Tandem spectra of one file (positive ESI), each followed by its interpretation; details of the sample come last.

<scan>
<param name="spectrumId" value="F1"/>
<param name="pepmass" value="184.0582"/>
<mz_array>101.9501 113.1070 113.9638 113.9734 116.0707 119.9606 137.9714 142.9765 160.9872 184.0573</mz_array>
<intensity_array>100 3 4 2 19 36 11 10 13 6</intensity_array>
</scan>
Likely inorganic or metal-containing ion. The spectrum may be mixed. RT 1030 s. Collision energy 30.

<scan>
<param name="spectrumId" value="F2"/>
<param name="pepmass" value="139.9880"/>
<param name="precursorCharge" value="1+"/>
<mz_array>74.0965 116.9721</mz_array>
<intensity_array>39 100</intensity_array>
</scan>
Likely inorganic or metal-containing ion. RT 1030 s. Collision energy 30.

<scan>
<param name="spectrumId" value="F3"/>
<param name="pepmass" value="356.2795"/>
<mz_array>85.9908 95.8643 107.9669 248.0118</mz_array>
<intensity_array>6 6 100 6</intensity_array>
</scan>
Ion formula probably C20H38NO4+. Some main peaks are unassigned, so the spectrum may be mixed. RT 1022 s. Collision energy 30.

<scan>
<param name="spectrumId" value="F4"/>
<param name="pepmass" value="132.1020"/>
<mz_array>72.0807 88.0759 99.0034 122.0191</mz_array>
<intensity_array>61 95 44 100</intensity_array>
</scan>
Ion formula C6H14NO2+; adduct and structure open. RT 1031 s. Collision energy 30.
Peak formulas, by exact mass: 88.0759 C4H10NO+; 72.0807 C4H10N+

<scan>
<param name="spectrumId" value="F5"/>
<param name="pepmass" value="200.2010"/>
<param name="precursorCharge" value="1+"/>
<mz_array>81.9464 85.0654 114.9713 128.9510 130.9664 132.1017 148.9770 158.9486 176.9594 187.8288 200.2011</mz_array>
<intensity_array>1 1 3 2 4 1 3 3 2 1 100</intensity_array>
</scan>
Ion formula C12H26NO+; adduct and structure open. RT 1030 s. Collision energy 30.

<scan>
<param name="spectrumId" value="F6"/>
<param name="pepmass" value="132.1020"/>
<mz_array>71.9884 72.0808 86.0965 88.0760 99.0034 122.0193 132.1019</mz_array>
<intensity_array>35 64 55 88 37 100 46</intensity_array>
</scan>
C6H14NO2+; most likely C6H13NO2 as [M+H]+. No structure assigned. RT 1024 s. Collision energy 30.
Peak formulas, by exact mass: 132.1019 precursor; 88.0760 C4H10NO+; 86.0965 C5H12N+; 72.0808 C4H10N+

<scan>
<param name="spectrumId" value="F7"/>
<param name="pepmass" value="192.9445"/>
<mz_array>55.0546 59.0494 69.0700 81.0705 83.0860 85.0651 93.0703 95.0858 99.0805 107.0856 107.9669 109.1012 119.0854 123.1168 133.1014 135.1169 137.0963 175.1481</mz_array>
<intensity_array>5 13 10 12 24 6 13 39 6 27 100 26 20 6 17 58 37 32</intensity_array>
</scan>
No confident formula. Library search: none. The spectrum may be mixed. RT 1028 s. Collision energy 30.

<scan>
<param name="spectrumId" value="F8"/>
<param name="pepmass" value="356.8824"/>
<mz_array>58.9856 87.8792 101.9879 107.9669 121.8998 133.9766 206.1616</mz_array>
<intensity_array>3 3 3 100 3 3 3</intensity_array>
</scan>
Likely inorganic or metal-containing ion. RT 1028 s. Collision energy 30.

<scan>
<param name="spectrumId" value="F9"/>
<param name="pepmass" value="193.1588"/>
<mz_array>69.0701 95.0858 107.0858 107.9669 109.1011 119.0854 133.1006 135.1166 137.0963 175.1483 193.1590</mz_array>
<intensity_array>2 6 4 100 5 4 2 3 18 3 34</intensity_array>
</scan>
C13H21O+; most likely C13H20O as [M+H]+. No structure assigned. Some main peaks are unassigned, so the spectrum may be mixed. The spectrum may be mixed. RT 1020 s. Collision energy 30.

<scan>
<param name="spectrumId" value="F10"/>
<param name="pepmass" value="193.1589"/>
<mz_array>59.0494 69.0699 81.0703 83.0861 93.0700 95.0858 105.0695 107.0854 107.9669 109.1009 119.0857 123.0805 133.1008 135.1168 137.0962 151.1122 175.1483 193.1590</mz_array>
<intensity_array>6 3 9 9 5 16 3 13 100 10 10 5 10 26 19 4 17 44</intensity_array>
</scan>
Ion formula C13H21O+; adduct and structure open. The spectrum may be mixed. RT 1031 s. Collision energy 30.
Structure candidates for C13H20O [M+H]+, most likely first: Ionone, CC(=O)C=CC1C(C)=CCCC1(C)C (0.30); pseudoionone, CC(=O)C=CC=C(C)CCC=C(C)C (0.06); Cycloionone, CC1=CC=C2C(C)(C)CCCC2(C)O1 (0.03); none of these (0.61)
Peak formulas, by exact mass: 193.1590 precursor; 175.1483 C13H19+; 137.0962 C9H13O+; 135.1168 C10H15+; 133.1008 C10H13+; 123.0805 C8H11O+; 119.0857 C9H11+; 109.1009 C8H13+; 107.0854 C8H11+; 95.0858 C7H11+; 93.0700 C7H9+; 83.0861 C6H11+; 81.0703 C6H9+; 59.0494 C3H7O+

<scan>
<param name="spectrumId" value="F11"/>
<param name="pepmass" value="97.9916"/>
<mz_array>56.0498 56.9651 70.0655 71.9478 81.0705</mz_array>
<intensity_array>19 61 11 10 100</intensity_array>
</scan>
No confident formula. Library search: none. The spectrum may be mixed. RT 1029 s. Collision energy 30.

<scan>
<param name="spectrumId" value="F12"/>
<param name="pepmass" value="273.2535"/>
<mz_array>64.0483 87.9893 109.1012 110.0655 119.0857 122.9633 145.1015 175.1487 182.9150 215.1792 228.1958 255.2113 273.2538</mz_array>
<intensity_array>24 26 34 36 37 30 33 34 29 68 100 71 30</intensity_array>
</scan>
Neutral losses: C2H7N to 228.1958. Fragments with one fitting formula: 109.1012 C8H13+. No confident formula. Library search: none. RT 1024 s. Collision energy 30.

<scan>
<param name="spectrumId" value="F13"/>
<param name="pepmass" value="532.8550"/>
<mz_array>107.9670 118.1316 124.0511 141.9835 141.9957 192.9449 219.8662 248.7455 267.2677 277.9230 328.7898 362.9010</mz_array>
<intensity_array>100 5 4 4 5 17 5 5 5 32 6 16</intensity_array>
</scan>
Likely inorganic or metal-containing ion. RT 1021 s. Collision energy 30.

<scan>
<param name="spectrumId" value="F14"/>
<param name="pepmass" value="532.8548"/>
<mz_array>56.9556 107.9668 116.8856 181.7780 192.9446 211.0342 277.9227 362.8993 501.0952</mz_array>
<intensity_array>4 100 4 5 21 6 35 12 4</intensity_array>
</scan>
Likely inorganic or metal-containing ion. RT 1028 s. Collision energy 30.

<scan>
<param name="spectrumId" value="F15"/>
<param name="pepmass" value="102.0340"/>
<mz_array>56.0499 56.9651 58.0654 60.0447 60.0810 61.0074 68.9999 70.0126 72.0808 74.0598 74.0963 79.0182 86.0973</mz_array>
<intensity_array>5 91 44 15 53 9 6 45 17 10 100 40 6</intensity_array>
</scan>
No confident formula. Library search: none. The spectrum may be mixed. RT 1027 s. Collision energy 30.

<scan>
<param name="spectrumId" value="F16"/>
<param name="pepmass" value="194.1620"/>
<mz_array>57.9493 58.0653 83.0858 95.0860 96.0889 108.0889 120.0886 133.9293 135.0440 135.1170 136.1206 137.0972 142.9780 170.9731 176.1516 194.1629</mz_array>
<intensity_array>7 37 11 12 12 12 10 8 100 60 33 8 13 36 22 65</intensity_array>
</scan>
Ion formula C13H21O+; adduct and structure open. What was isolated is the M+1 isotope of that ion. The spectrum may be mixed. RT 1029 s. Collision energy 30.

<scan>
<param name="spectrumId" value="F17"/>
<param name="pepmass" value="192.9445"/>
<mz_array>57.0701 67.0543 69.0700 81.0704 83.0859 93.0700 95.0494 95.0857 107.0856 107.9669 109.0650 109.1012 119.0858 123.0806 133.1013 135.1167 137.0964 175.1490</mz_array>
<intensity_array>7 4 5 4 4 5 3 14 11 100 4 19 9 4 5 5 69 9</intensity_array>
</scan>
No confident formula. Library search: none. The spectrum may be mixed. RT 1022 s. Collision energy 30.

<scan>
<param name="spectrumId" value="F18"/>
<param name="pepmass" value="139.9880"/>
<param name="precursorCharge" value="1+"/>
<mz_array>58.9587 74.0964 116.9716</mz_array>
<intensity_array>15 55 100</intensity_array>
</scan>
Likely inorganic or metal-containing ion. A better scan would help confirm this. RT 1024 s. Collision energy 30.

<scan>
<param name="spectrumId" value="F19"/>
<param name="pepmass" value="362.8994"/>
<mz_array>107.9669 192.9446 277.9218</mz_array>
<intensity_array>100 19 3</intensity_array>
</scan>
Probably not a sample metabolite as such: salt cluster ion, N4O12Na5+. RT 1028 s. Collision energy 30.

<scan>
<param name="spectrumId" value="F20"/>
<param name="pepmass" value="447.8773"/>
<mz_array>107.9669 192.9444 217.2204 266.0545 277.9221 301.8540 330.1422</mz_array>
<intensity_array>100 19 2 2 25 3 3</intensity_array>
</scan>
Probably not a sample metabolite as such: salt cluster ion, N5O15Na6+. RT 1021 s. Collision energy 30.

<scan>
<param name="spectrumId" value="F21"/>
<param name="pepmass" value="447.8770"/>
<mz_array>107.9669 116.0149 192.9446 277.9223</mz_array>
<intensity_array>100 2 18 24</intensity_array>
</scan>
Probably not a sample metabolite as such: salt cluster ion, N5O15Na6+. RT 1027 s. Collision energy 30.

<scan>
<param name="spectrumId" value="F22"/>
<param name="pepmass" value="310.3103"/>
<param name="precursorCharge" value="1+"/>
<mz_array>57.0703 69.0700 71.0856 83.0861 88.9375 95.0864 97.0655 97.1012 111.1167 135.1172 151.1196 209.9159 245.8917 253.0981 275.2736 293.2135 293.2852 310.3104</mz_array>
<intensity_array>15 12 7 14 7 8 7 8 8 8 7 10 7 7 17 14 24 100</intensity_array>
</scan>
Ion formula C20H40NO+; adduct and structure open. RT 1024 s. Collision energy 30.
Peak formulas, by exact mass: 310.3104 precursor; 275.2736 C20H35+; 135.1172 C10H15+; 111.1167 C8H15+; 97.1012 C7H13+; 97.0655 C6H9O+; 95.0864 C7H11+; 83.0861 C6H11+; 71.0856 C5H11+; 69.0700 C5H9+; 57.0703 C4H9+

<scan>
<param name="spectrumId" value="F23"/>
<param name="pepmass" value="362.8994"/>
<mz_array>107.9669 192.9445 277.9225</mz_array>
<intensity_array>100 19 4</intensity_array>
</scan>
Probably not a sample metabolite as such: salt cluster ion, N4O12Na5+. RT 1022 s. Collision energy 30.

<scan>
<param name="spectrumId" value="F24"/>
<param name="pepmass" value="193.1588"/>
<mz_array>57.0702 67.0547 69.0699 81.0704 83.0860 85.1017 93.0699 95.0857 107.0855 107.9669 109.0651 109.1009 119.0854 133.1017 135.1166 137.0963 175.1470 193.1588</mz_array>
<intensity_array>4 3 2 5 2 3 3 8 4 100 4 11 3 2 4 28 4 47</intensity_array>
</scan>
Ion formula C13H21O+; adduct and structure open. Some main peaks are unassigned, so the spectrum may be mixed. The spectrum may be mixed. RT 1025 s. Collision energy 30.

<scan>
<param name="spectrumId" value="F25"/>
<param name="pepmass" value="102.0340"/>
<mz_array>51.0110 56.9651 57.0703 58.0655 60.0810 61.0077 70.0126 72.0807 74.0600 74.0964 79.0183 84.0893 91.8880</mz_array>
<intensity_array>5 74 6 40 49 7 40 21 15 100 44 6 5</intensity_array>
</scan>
No confident formula. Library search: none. The spectrum may be mixed. RT 1022 s. Collision energy 30.

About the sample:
Instrument: Thermo Q Exactive Orbitrap
Run type: pooled QC
This injection: material: Feces; chromatography: Reversed phase; Thermo Hypersil GOLD aQ (100 x 2.1mm,1.9um)
Study: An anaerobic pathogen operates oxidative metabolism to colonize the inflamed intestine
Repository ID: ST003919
